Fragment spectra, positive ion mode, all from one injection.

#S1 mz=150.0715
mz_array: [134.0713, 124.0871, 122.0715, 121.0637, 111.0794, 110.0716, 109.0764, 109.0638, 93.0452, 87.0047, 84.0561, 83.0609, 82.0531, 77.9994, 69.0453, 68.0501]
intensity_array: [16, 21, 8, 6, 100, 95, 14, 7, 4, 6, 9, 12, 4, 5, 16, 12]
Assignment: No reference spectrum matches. No confident formula. Retention time: 23.1 min.

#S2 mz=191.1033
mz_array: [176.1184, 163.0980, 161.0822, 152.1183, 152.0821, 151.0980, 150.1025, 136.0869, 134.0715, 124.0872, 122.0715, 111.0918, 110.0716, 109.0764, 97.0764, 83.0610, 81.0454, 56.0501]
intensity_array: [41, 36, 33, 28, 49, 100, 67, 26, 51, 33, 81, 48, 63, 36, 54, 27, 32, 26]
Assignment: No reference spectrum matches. No confident formula. Fragments with one fitting formula: 152.1183 C8H14N3+, 150.1025 C8H12N3+, 136.0869 C7H10N3+, 134.0715 C7H8N3+, 124.0872 C6H10N3+, 122.0715 C6H8N3+, 111.0918 C6H11N2+, 110.0716 C5H8N3+, 97.0764 C5H9N2+, 83.0610 C4H7N2+, 56.0501 C3H6N+. Commonly read as 110.0716 (histidine immonium), though other structures fit. Retention time: 18.6 min.

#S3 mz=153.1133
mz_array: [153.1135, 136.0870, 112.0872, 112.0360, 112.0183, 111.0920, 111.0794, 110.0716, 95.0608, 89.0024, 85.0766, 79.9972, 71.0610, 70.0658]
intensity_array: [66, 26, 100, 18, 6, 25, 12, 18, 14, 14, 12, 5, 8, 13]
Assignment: The ion is C7H13N4+. This scan alone may not settle the call. Estimated probability 0.98. Retention time: 22.6 min.
Fragment ions: 70.0658 = C4H8N+ (C3H5N3 lost); 71.0610 = C3H7N2+ (C4H6N2 lost); 85.0766 = C4H9N2+ (C3H4N2 lost); 95.0608 = C5H7N2+ (C2H6N2 lost); 110.0716 = C5H8N3+ (C2H5N lost); 111.0920 = C6H11N2+ (CH2N2 lost); 112.0872 = C5H10N3+ (C2H3N lost); 136.0870 = C7H10N3+ (NH3 lost); 153.1135 = precursor

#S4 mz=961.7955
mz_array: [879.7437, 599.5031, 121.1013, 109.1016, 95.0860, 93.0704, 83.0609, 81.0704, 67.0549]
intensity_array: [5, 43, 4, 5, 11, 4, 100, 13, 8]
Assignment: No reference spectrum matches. No confident formula. Fragments with one fitting formula: 109.1016 C8H13+, 95.0860 C7H11+, 83.0609 C4H7N2+, 81.0704 C6H9+, 67.0549 C5H7+. Retention time: 20.0 min.

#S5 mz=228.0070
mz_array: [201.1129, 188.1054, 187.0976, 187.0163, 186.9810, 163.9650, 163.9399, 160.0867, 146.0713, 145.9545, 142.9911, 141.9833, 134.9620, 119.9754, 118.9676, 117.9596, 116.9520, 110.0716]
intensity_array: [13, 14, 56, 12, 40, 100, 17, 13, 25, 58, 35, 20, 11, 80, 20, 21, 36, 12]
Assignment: Reads as metal adduct ion. Estimated probability 0.57. Retention time: 21.0 min.

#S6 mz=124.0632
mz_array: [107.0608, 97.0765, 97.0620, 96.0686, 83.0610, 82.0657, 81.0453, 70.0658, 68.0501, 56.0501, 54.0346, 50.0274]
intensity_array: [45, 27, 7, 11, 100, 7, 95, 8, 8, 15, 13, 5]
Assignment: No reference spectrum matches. No confident formula. Precursor loses CO to 96.0686. Fragments with one fitting formula: 107.0608 C6H7N2+, 83.0610 C4H7N2+, 82.0657 C5H8N+, 81.0453 C4H5N2+, 70.0658 C4H8N+, 68.0501 C4H6N+, 56.0501 C3H6N+, 54.0346 C3H4N+. Retention time: 21.6 min.

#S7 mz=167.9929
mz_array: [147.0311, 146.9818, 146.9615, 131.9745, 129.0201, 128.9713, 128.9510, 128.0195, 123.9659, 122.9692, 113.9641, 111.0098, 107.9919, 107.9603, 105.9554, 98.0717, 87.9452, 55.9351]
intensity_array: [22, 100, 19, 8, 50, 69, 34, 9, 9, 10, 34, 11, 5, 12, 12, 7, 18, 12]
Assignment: Reads as inorganic or metal-containing ion. Estimated probability 0.80. Retention time: 24.9 min.

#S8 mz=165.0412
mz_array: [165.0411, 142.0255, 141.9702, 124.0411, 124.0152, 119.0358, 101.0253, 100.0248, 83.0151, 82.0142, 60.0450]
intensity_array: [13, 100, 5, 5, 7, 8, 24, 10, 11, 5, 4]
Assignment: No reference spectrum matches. No confident formula. Precursor loses CH2O2 + H2O to 101.0253. Fragments with one fitting formula: 119.0358 C5H3N4+. Retention time: 23.9 min.

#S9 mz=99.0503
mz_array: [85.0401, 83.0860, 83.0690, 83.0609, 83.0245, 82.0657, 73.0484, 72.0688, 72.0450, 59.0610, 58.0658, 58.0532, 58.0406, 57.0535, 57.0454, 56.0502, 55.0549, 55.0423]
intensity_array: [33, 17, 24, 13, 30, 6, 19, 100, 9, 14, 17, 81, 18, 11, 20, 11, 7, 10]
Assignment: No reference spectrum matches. No confident formula. Retention time: 20.8 min.

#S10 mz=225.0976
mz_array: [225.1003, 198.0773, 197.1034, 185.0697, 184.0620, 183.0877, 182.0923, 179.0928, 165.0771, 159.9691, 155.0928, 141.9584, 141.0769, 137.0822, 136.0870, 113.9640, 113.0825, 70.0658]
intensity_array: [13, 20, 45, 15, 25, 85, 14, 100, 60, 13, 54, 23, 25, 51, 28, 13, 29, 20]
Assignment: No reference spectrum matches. Candidate ion formulas, none certain: C9H13N4O3+ 0.76. The first would be C9H12N4O3 as [M+H]+. Under C9H13N4O3+: peaks explained: 197.1034 C8H13N4O2+, 183.0877 C7H11N4O2+, 182.0923 C8H12N3O2+, 179.0928 C8H11N4O+, 165.0771 C7H9N4O+, 155.0928 C6H11N4O+, 141.0769 C5H9N4O+, 137.0822 C6H9N4+, 136.0870 C7H10N3+, 113.0825 C4H9N4+, 70.0658 C4H8N+. Precursor loses CO to 197.1034, C2H2O to 183.0877, CH2O2 to 179.0928, C2H4O2 to 165.0771. Retention time: 23.5 min.

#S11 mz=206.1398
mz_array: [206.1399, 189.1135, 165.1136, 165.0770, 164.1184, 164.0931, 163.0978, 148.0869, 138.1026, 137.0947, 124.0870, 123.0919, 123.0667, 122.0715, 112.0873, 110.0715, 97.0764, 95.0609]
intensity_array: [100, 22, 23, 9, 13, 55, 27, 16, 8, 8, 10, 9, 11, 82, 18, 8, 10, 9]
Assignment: Tentative composition C10H16N5+. Estimated probability 0.81. Retention time: 18.7 min.
Fragment ions: 95.0609 = C5H7N2+ (C5H9N3 lost); 97.0764 = C5H9N2+ (C5H7N3 lost); 110.0715 = C5H8N3+ (C5H8N2 lost); 112.0873 = C5H10N3+ (C5H6N2 lost); 122.0715 = C6H8N3+ (C4H8N2 lost); 123.0667 = C5H7N4+ (C5H9N lost); 123.0919 = C7H11N2+ (C3H5N3 lost); 124.0870 = C6H10N3+ (C4H6N2 lost); 138.1026 = C7H12N3+ (C3H4N2 lost); 148.0869 = C8H10N3+ (C2H6N2 lost); 163.0978 = C8H11N4+ (C2H5N lost); 164.0931 = C7H10N5+ (C3H6 lost); 164.1184 = C9H14N3+ (CH2N2 lost); 165.1136 = C8H13N4+ (C2H3N lost); 189.1135 = C10H13N4+ (NH3 lost); 206.1399 = precursor

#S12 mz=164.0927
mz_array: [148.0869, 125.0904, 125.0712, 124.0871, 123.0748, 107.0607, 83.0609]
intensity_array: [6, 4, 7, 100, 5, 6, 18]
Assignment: Tentative composition C7H10N5+. This ion alone may not settle the call. Estimated probability 0.63. Retention time: 20.0 min.
Fragment ions: 83.0609 = C4H7N2+ (C3H3N3 lost); 107.0607 = C6H7N2+ (CH3N3 lost); 124.0871 = C6H10N3+ (CN2 lost)

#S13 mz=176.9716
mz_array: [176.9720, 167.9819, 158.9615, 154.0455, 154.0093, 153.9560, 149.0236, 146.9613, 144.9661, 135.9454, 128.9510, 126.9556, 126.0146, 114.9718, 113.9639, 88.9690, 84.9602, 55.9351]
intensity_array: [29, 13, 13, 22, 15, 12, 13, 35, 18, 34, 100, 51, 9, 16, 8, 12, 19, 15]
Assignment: Tentative composition C3H7Cl2O4+. Retention time: 23.9 min.

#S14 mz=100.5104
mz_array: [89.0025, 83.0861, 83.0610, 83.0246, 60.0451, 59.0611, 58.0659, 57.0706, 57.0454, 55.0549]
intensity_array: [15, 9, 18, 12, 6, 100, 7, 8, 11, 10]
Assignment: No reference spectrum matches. No confident formula. Retention time: 24.9 min.

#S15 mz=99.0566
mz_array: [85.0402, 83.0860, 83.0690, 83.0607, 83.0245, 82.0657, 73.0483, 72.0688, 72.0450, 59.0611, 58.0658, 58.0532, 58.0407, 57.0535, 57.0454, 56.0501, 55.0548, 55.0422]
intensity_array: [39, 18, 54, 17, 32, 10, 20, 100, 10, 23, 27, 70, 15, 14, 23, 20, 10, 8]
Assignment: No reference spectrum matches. No confident formula. Precursor loses C2H2O to 57.0454, HNCO to 56.0501. Fragments with one fitting formula: 85.0402 C3H5N2O+, 83.0607 C4H7N2+, 83.0245 C3H3N2O+, 72.0450 C3H6NO+, 59.0611 C2H7N2+, 57.0454 C2H5N2+, 56.0501 C3H6N+, 55.0548 C4H7+. Retention time: 21.3 min.

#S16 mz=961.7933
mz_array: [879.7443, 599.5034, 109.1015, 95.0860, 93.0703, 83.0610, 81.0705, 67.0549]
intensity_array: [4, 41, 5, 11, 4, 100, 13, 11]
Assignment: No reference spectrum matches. No confident formula. Fragments with one fitting formula: 109.1015 C8H13+, 95.0860 C7H11+, 83.0610 C4H7N2+, 81.0705 C6H9+, 67.0549 C5H7+. Retention time: 20.9 min.

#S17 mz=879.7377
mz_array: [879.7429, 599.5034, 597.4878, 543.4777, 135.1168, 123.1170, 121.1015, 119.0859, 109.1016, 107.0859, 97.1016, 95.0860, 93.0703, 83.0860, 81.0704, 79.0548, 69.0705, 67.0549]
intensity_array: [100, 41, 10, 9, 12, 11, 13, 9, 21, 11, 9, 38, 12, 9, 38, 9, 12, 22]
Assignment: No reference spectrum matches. No confident formula. Fragments with one fitting formula: 135.1168 C10H15+, 123.1170 C9H15+, 121.1015 C9H13+, 119.0859 C9H11+, 109.1016 C8H13+, 107.0859 C8H11+, 97.1016 C7H13+, 95.0860 C7H11+, 93.0703 C7H9+, 83.0860 C6H11+, 81.0704 C6H9+, 79.0548 C6H7+, 69.0705 C5H9+, 67.0549 C5H7+. Retention time: 20.3 min.

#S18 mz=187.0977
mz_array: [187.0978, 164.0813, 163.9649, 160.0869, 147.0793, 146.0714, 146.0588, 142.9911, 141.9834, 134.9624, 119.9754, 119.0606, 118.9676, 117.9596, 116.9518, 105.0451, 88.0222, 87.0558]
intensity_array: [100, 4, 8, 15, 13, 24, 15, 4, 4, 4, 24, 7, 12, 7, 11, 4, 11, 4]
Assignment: Tentative composition C10H11N4+. Retention time: 18.9 min.

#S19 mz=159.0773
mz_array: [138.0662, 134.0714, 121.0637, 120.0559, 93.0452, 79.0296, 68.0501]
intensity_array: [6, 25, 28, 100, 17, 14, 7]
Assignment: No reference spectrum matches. No confident formula. Fragments with one fitting formula: 93.0452 C5H5N2+, 68.0501 C4H6N+. Retention time: 21.7 min.

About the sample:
Mass spectrometer: Q Exactive
This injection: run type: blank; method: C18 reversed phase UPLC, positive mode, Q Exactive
Dataset: Massive Cotton pos gutcontent faeces
